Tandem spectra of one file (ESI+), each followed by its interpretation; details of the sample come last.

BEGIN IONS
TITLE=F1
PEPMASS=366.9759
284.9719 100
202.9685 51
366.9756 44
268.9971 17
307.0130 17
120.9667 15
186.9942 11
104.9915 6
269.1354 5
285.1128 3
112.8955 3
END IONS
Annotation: Likely inorganic or metal-containing ion. Estimated probability 0.80. Elutes at 0.4 min.

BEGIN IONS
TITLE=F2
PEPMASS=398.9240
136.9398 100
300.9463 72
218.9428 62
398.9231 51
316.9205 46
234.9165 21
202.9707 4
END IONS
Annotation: Likely inorganic or metal-containing ion. Estimated probability 0.80. Elutes at 0.4 min.

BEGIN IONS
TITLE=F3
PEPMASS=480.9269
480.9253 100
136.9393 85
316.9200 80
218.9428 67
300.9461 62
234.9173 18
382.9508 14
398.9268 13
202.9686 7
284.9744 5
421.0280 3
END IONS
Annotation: Likely inorganic or metal-containing ion. Estimated probability 0.80. Elutes at 0.4 min.

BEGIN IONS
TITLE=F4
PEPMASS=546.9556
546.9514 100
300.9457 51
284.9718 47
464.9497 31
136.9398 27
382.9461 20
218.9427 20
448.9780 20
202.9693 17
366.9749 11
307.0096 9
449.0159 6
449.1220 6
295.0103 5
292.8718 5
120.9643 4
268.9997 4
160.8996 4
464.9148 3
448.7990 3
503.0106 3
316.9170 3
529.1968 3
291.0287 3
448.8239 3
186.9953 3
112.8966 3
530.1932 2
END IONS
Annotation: Likely inorganic or metal-containing ion. Estimated probability 0.80. Elutes at 0.4 min.

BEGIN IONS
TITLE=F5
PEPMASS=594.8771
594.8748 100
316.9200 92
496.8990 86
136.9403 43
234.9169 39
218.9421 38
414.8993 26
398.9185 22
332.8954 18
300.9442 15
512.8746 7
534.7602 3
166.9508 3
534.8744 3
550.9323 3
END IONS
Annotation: Likely inorganic or metal-containing ion. Estimated probability 0.80. Elutes at 0.4 min.

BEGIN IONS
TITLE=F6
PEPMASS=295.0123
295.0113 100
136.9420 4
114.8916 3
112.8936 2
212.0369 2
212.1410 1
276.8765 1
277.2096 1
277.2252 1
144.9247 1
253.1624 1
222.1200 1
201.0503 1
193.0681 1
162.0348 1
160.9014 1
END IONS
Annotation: Likely inorganic or metal-containing ion. A better scan would help confirm this. Estimated probability 0.78. Elutes at 0.4 min.

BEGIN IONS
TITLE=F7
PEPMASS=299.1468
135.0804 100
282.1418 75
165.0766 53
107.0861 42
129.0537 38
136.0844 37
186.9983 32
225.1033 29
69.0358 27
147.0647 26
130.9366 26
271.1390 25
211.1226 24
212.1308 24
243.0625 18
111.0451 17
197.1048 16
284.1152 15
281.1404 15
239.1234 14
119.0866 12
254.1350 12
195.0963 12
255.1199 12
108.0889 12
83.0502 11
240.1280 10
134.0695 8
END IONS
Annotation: By mass alone: 107.0861 C8H11+. No formula scored well. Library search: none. Elutes at 0.4 min.

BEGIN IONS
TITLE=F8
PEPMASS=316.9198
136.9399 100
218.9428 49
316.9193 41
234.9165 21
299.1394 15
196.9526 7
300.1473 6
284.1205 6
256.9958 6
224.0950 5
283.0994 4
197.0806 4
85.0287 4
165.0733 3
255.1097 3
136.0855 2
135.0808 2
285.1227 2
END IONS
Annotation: Probably not a sample metabolite as such: salt cluster ion, C4H9O8PNaK2+. Estimated probability 0.97. Elutes at 0.4 min.

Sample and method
Run type: pooled QC
Method: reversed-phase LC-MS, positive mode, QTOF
Data set: Metabolomics Workbench ST000763 - GNPS - Untargeted metabolomics and lipidomics of scleroderma PAH discovery cohort
